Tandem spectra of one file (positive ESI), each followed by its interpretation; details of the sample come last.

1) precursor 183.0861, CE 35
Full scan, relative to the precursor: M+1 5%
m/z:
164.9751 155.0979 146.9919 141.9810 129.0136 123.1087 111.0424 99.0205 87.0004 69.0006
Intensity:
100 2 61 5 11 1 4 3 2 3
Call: Ion formula probably C6H15O6+. Much of the strong signal is not assigned to this ion. Retention 72.5 min.

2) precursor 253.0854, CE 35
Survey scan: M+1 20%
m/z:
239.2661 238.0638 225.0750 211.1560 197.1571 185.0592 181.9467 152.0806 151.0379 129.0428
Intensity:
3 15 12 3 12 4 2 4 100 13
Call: Ion formula probably C16H13O3+. Retention 72.8 min.

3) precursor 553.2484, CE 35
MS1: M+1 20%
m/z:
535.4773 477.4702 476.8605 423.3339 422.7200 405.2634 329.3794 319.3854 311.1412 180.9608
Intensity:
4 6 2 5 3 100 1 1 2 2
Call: Tentative formulas, best first: C28H43O7P2+ 0.40. Retention 73.6 min.

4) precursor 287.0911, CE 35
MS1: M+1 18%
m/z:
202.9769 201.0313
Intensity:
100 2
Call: Ion formula probably C16H15O5+. This scan alone may not settle the call. Much of the strong signal is not assigned to this ion. Retention 75.0 min.

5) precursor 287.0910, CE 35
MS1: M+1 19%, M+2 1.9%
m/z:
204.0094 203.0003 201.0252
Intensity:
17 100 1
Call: Ion formula probably C16H15O5+. This scan alone may not settle the call. Much of the strong signal is not assigned to this ion. Retention 75.2 min.

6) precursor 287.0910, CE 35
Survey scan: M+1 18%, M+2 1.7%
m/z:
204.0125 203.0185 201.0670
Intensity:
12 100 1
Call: Ion formula probably C16H15O5+. This scan alone may not settle the call. Much of the strong signal is not assigned to this ion. Retention 75.4 min.

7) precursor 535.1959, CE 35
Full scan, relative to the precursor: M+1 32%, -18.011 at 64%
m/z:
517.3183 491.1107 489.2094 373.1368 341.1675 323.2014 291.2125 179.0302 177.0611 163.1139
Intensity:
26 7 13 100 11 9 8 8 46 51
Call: Tentative formulas, best first: C29H29F2N4O2S+ 0.20; C26H30F3N4O3S+ 0.18. Retention 75.5 min.

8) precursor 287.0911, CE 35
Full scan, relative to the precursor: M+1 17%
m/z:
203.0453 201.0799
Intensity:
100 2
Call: Ion formula probably C16H15O5+. This scan alone may not settle the call. Much of the strong signal is not assigned to this ion. Retention 75.5 min.

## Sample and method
Listed for the study as a whole: Petroselinum crispum, blank sample
Mass spectrometer: LTQ-FT (Thermo Fisher Scientific)
Sample metadata: tissue: root; cultivar: Paramount; treatment: cultivation shelf grown, 15N labeled; organism: Petroselinum crispum
Study: LC-MS analysis of parsley
Accession: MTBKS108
